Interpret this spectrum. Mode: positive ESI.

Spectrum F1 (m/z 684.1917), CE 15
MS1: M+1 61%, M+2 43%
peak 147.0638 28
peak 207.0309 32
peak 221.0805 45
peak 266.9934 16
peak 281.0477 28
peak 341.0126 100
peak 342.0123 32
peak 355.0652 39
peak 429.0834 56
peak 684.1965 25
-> Likely siloxane background ion. This scan alone may not settle the call. Estimated probability 0.85. Retention 1177 s.

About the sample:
Instrument: Waters SYNAPT G2-S
